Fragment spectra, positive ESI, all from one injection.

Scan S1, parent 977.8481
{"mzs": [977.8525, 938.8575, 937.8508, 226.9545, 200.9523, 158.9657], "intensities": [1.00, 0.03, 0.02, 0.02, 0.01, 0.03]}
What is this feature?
Reads as siloxane background ion. A better scan would help confirm this. Retention 15.3 min.

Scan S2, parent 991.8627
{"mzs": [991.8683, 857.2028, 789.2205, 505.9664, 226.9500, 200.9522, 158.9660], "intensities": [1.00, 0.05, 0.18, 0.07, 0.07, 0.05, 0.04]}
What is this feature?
Reads as siloxane background ion. A better scan would help confirm this. Retention 15.0 min.

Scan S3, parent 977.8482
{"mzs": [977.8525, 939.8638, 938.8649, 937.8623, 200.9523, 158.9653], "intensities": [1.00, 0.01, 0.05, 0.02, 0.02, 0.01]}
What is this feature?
Reads as siloxane background ion. A better scan would help confirm this. Retention 15.5 min.

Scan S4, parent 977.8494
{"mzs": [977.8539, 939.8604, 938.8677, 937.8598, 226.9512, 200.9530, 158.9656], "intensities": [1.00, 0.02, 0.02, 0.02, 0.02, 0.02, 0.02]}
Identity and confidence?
Reads as siloxane background ion. A better scan would help confirm this. Retention 15.3 min.

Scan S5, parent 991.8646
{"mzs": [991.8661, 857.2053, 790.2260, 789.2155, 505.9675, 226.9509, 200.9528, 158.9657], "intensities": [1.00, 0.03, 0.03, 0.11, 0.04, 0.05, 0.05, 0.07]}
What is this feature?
Reads as siloxane background ion. A better scan would help confirm this. Retention 14.9 min.

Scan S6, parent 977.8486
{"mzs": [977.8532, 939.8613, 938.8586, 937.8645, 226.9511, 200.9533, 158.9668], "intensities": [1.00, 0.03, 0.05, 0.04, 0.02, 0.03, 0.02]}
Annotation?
Reads as siloxane background ion. A better scan would help confirm this. Retention 15.1 min.

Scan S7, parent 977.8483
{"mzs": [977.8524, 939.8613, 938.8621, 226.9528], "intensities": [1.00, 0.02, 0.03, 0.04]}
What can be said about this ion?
Reads as siloxane background ion. A better scan would help confirm this. Retention 15.2 min.

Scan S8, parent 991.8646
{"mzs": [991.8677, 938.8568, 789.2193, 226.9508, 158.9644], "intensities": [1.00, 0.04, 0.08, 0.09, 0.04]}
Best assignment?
Reads as siloxane background ion. A better scan would help confirm this. Retention 15.4 min.

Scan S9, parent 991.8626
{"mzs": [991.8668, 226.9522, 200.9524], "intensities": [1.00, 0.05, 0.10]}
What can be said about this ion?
Reads as siloxane background ion. A better scan would help confirm this. Retention 14.4 min.

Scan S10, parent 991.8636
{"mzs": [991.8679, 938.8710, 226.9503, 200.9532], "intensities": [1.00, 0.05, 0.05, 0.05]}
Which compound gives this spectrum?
Reads as siloxane background ion. A better scan would help confirm this. Retention 14.3 min.

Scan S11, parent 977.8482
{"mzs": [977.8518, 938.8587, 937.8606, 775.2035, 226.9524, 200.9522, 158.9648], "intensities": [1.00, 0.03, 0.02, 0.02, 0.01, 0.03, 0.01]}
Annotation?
Reads as siloxane background ion. A better scan would help confirm this. Retention 14.1 min.

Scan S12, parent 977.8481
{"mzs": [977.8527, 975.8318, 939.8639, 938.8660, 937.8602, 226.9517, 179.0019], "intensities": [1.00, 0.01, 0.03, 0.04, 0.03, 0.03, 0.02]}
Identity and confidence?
Reads as siloxane background ion. A better scan would help confirm this. Retention 14.3 min.

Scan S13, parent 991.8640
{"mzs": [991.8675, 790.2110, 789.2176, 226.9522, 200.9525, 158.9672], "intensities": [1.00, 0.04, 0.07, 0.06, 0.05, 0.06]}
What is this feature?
Reads as siloxane background ion. A better scan would help confirm this. Retention 14.5 min.

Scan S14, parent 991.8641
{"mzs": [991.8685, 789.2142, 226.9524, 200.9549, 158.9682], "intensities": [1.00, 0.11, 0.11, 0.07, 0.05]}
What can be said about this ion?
Reads as siloxane background ion. A better scan would help confirm this. Retention 15.3 min.

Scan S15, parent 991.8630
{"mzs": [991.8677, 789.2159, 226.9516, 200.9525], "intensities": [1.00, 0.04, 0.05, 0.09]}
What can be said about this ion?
Reads as siloxane background ion. A better scan would help confirm this. Retention 15.5 min.

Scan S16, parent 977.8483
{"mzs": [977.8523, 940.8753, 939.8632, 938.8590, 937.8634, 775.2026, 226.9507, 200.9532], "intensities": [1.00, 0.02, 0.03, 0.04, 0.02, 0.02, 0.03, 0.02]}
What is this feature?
Reads as siloxane background ion. A better scan would help confirm this. Retention 14.4 min.

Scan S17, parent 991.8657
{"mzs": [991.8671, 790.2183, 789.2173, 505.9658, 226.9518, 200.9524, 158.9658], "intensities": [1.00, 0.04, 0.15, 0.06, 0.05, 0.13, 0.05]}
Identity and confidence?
Reads as siloxane background ion. A better scan would help confirm this. Retention 14.8 min.

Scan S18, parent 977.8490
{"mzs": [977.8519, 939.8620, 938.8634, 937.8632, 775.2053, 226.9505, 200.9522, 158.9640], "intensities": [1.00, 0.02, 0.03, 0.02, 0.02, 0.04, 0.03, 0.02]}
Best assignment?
Reads as siloxane background ion. A better scan would help confirm this. Retention 14.2 min.

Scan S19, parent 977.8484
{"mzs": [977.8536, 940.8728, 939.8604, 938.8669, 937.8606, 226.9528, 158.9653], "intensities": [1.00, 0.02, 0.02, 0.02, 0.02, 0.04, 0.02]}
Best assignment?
Reads as siloxane background ion. A better scan would help confirm this. Retention 15.4 min.

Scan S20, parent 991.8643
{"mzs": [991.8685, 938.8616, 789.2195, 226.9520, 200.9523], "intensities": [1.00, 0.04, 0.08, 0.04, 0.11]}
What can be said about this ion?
Reads as siloxane background ion. A better scan would help confirm this. Retention 15.0 min.

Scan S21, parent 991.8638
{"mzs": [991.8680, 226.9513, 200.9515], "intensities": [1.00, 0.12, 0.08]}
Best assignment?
Reads as siloxane background ion. A better scan would help confirm this. Retention 14.2 min.

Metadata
Source: Streptomyces
MS platform: Bruker maXis ESI Quadrupole TOF
Run details: medium: YPM agar; material: agar culture extract; extract: methanol, solid phase extraction
